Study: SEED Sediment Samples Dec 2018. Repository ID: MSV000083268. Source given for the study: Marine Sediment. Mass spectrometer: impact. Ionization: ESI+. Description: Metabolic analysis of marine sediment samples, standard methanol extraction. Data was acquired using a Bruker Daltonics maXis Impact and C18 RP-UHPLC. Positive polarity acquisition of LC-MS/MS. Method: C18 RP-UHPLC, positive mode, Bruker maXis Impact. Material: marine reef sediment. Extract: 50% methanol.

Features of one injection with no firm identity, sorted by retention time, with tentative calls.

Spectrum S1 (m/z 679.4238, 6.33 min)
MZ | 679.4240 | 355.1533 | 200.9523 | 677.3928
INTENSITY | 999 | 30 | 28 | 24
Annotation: Tentative composition C42H55N4O4+. A better scan would help confirm this.

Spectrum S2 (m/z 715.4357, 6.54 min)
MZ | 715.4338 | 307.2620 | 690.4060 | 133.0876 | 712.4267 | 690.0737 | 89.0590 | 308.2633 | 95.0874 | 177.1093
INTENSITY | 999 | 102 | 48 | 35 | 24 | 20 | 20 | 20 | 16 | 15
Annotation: Low-mass fragments fit 89.0590 C4H9O2+. Often a marker: 89.0590 (polyethylene glycol unit); isomers are possible.

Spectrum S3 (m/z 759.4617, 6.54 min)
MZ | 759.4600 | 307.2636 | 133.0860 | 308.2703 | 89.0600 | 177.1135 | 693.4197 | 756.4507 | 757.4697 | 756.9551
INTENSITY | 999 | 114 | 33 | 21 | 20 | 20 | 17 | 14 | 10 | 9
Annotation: Low-mass fragments fit 133.0860 C6H13O3+, 89.0600 C4H9O2+. Often a marker: 133.0860 (polyethylene glycol unit), 89.0600 (polyethylene glycol unit); isomers are possible.

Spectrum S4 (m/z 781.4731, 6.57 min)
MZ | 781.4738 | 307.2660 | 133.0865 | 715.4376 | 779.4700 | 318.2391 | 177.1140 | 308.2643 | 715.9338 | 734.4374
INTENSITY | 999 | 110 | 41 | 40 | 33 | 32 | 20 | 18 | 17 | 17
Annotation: Tentative composition C42H69O13+. A better scan would help confirm this.

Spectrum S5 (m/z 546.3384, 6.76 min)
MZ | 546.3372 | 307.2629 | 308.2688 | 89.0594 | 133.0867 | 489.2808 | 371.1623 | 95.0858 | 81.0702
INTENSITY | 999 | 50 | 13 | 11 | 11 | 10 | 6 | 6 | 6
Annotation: Low-mass fragments fit 95.0858 C7H11+, 89.0594 C4H9O2+, 81.0702 C6H9+. Often a marker: 89.0594 (polyethylene glycol unit); isomers are possible.

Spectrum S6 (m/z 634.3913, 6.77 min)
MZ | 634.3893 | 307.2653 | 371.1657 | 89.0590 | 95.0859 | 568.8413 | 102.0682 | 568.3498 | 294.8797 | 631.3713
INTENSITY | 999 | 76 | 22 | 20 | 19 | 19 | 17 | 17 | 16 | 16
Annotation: Low-mass fragments fit 95.0859 C7H11+, 89.0590 C4H9O2+. Often a marker: 89.0590 (polyethylene glycol unit); isomers are possible.

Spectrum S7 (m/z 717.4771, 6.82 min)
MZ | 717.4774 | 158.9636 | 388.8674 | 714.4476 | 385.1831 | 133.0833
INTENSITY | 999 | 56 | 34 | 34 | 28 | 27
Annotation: Tentative composition C44H66N2O4P+. A better scan would help confirm this.

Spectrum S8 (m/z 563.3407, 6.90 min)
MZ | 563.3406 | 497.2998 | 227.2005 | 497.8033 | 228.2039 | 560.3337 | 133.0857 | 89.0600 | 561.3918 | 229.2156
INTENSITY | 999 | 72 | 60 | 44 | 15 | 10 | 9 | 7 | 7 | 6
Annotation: Low-mass fragments fit 133.0857 C6H13O3+, 89.0600 C4H9O2+.

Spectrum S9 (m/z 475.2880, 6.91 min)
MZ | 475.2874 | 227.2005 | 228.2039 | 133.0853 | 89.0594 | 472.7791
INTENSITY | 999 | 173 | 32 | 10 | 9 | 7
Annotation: Tentative formulas, best first: C28H43O4S+ (70% of fragment height). The first would be C28H42O4S as [M+H]+.

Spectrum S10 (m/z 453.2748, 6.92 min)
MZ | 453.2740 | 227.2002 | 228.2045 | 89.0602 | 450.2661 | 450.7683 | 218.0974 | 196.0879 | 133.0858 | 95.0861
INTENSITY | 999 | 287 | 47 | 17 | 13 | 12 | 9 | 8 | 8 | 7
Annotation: [M+H]+ of C27H36N2O4; best candidate, uncertain: Repaglinide, CCOc1cc(CC(=O)NC(CC(C)C)c2ccccc2N2CCCCC2)ccc1C(=O)O. A better scan would help confirm this. Estimated probability 0.56.
Peak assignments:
227.2002 C14H27O2+
453.2740 C27H37N2O4+ (precursor)
Chance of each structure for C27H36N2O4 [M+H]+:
Repaglinide, CCOc1cc(CC(=O)NC(CC(C)C)c2ccccc2N2CCCCC2)ccc1C(=O)O 56%
not listed 44%

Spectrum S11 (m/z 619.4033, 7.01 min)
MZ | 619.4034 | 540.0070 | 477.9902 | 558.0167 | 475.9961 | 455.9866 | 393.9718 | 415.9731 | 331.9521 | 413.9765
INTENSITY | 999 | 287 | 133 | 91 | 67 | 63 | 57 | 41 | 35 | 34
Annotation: Tentative composition C30H60NaO11+.

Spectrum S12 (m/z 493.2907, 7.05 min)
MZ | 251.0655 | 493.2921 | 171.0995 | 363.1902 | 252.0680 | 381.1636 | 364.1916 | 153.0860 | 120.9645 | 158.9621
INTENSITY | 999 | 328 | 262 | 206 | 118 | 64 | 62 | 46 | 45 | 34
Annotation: C22H47NaO8P+; most likely C22H47O8P as [M+Na]+. No structure assigned. Estimated probability 0.82.
Peak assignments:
171.0995 C7H16NaO3+
251.0655 C7H17NaO6P+
363.1902 C15H33NaO6P+
381.1636 C14H31NaO8P+
493.2921 C22H47NaO8P+ (precursor)

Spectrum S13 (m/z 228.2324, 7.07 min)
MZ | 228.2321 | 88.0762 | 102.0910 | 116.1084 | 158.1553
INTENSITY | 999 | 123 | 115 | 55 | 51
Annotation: [M+H]+ of C14H29NO; probably Tetradecanamide, CCCCCCCCCCCCCC(N)=O or a near isomer. Class: Fatty Acyls. Estimated probability 0.74.
Peak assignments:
88.0762 C4H10NO+
102.0910 C5H12NO+
228.2321 C14H30NO+ (precursor)
Chance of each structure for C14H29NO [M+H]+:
Tetradecanamide, CCCCCCCCCCCCCC(N)=O 74%
N-methyltridecanamide, CCCCCCCCCCCCC(=O)NC 4%
not listed 22%

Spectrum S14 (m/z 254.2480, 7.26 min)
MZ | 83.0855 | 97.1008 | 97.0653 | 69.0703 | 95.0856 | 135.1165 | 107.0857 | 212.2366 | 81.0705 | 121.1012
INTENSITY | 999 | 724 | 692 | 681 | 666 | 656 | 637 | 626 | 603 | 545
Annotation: Ion formula C16H32NO+; adduct and structure open. Estimated probability 1.00.
Peak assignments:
69.0703 C5H9+
81.0705 C6H9+
83.0855 C6H11+
95.0856 C7H11+
97.0653 C6H9O+
97.1008 C7H13+
107.0857 C8H11+
121.1012 C9H13+
135.1165 C10H15+
212.2366 C14H30N+ loss of C2H2O

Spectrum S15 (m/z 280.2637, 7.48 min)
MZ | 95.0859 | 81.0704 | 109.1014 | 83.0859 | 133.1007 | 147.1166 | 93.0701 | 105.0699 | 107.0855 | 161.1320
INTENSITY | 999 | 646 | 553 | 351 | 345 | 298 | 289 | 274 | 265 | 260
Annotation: Probably FA 18:2 amide, C18H33NO, as [M+H]+. Estimated probability 0.78.
Peak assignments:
81.0704 C6H9+
83.0859 C6H11+
93.0701 C7H9+
95.0859 C7H11+
105.0699 C8H9+
107.0855 C8H11+
109.1014 C8H13+
133.1007 C10H13+
147.1166 C11H15+

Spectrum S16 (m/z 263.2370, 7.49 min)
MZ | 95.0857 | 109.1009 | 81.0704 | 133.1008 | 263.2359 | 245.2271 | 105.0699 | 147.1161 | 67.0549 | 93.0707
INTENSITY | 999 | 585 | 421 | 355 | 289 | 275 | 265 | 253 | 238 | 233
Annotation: Ion formula C18H31O+; adduct and structure open. Class: Fatty Acyls. Estimated probability 1.00.
Peak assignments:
67.0549 C5H7+
81.0704 C6H9+
93.0707 C7H9+
95.0857 C7H11+
105.0699 C8H9+
109.1009 C8H13+
133.1008 C10H13+
147.1161 C11H15+
245.2271 C18H29+ loss of H2O
263.2359 C18H31O+ (precursor)

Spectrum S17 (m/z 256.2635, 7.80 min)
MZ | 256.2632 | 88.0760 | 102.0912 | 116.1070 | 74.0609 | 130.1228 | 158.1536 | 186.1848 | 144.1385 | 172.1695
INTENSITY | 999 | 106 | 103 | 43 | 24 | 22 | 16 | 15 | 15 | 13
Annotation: [M+H]+ of C16H33NO; probably Palmitamide, CCCCCCCCCCCCCCCC(N)=O or a near isomer. Class: Fatty Acyls. Estimated probability 0.74.
Peak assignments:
74.0609 C3H8NO+
88.0760 C4H10NO+
102.0912 C5H12NO+
116.1070 C6H14NO+
130.1228 C7H16NO+
144.1385 C8H18NO+
158.1536 C9H20NO+ loss of C7H14
172.1695 C10H22NO+ loss of C6H12
186.1848 C11H24NO+ loss of C5H10
256.2632 C16H34NO+ (precursor)
Chance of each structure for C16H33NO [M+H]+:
Palmitamide, CCCCCCCCCCCCCCCC(N)=O 74%
not listed 26%

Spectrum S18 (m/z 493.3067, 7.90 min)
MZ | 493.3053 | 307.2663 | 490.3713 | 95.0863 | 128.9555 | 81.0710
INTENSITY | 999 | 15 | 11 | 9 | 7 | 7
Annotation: Tentative composition C30H41N2O4+.

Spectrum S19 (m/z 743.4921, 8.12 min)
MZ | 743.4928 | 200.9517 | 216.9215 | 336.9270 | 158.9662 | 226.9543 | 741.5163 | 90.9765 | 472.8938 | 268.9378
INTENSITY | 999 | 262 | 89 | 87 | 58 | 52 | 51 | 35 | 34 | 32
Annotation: Tentative composition C38H72NaO12+. Another ion of the same compound would help confirm this.

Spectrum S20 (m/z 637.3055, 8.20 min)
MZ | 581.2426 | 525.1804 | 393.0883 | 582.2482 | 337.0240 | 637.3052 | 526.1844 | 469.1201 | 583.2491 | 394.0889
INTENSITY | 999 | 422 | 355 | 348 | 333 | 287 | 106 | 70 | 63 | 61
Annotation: Tentative composition C33H51O8P2+. Estimated probability 0.58.
Peak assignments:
337.0240 C11H15O8P2+
525.1804 C25H35O8P2+
581.2426 C29H43O8P2+ loss of C4H8
637.3052 C33H51O8P2+ (precursor)
Chance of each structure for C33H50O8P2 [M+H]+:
CC(C)(C)c1ccc(OP2(=O)OCC3(CO2)COP(=O)(Oc2ccc(C(C)(C)C)cc2C(C)(C)C)OC3)c(C(C)(C)C)c1 47%
not listed 53%

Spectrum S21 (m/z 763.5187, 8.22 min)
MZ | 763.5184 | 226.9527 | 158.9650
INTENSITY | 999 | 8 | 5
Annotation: Tentative composition C38H76NaO13+. A better scan would help confirm this.

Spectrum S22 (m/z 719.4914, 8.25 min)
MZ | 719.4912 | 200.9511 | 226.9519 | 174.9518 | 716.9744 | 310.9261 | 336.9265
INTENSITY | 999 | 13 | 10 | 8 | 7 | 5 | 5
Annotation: Tentative composition C36H72NaO12+. Another ion of the same compound would help confirm this.

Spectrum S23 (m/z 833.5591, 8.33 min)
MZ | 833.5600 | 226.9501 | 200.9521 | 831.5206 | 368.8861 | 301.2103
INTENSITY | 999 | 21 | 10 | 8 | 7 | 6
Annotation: Tentative composition C42H82NaO14+. Another ion of the same compound would help confirm this.

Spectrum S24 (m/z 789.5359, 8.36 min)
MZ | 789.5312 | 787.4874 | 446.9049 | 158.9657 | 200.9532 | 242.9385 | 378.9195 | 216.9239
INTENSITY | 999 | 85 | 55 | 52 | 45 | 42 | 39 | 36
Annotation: Tentative composition C40H78NaO13+. Another ion of the same compound would help confirm this.

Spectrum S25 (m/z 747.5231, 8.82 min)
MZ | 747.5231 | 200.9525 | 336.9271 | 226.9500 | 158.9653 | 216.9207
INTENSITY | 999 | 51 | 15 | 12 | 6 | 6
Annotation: Tentative composition C38H76NaO12+. A better scan would help confirm this.

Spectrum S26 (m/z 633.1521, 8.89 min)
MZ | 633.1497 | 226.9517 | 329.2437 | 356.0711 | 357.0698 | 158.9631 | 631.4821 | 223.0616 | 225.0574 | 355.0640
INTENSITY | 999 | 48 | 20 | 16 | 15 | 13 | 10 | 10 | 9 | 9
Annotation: Tentative composition C33H31Cl2N4O3S+. A better scan would help confirm this. Estimated probability 0.57.
Peak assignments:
223.0616 C12H7N4O+
633.1497 C33H31Cl2N4O3S+ (precursor)
Chance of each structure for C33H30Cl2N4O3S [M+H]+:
Cc1cc(C)c(C2C(C#N)=C(N)N(c3ccc(Cl)c([N+](=O)[O-])c3)C3=C2C(=O)CC(C)(C)C3)cc1CSc1ccc(Cl)cc1 7%
Cc1cc(CSc2ccc(Cl)cc2)c(C)c(C2C(C#N)=C(N)N(c3cc([N+](=O)[O-])ccc3Cl)C3=C2C(=O)CC(C)(C)C3)c1 4%
Cc1cc(C)c(C2C(C#N)=C(N)N(c3cc([N+](=O)[O-])ccc3Cl)C3=C2C(=O)CC(C)(C)C3)cc1CSc1ccc(Cl)cc1 3%
Cc1cc(C)c(C2C(C#N)=C(N)N(c3ccc(Cl)cc3[N+](=O)[O-])C3=C2C(=O)CC(C)(C)C3)cc1CSc1ccc(Cl)cc1 3%
not listed 83%

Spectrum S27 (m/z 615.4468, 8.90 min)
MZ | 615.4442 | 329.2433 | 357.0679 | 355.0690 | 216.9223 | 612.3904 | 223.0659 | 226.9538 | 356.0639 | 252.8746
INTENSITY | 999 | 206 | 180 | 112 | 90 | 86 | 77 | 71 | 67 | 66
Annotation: Likely siloxane background ion. A better scan would help confirm this. Estimated probability 0.87.

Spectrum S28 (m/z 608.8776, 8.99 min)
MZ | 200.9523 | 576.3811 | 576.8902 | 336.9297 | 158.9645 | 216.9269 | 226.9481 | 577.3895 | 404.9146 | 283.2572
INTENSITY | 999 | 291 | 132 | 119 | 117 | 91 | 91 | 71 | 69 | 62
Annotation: Likely inorganic or metal-containing ion. Estimated probability 0.80.

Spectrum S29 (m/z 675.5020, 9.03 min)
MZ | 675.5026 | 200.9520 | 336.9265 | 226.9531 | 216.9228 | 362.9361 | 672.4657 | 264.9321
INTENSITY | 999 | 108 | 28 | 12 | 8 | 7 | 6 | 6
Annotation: Likely inorganic or metal-containing ion. Estimated probability 0.80.

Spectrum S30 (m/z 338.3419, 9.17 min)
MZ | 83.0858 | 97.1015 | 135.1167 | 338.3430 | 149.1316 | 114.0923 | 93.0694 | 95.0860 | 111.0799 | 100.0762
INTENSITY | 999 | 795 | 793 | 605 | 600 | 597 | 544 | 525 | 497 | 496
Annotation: C22H44NO+; most likely C22H43NO as [M+H]+. No structure assigned. Class: Fatty Acyls. Estimated probability 0.96.
Peak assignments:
83.0858 C6H11+
93.0694 C7H9+
95.0860 C7H11+
97.1015 C7H13+
100.0762 C5H10NO+
111.0799 C7H11O+
135.1167 C10H15+
149.1316 C11H17+
338.3430 C22H44NO+ (precursor)

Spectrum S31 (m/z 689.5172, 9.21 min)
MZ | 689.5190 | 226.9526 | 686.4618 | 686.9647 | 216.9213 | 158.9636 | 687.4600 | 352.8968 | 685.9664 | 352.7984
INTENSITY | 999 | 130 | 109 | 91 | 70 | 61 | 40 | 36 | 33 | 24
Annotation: Likely inorganic or metal-containing ion. Estimated probability 0.80.

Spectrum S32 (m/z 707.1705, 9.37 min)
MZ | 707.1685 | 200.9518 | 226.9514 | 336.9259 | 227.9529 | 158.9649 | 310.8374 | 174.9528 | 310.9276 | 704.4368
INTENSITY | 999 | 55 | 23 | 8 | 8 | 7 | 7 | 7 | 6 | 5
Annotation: Likely siloxane background ion. A better scan would help confirm this. Estimated probability 0.85.

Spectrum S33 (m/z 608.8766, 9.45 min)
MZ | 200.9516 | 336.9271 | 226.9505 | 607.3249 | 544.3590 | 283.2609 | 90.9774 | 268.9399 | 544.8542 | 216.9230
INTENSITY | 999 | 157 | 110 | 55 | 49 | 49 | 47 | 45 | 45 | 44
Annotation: Likely inorganic or metal-containing ion. Estimated probability 0.80.

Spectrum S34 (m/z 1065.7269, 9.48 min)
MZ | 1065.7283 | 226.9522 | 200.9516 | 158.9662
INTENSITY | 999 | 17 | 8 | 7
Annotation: Tentative composition C56H105O18+. Another ion of the same compound would help confirm this.
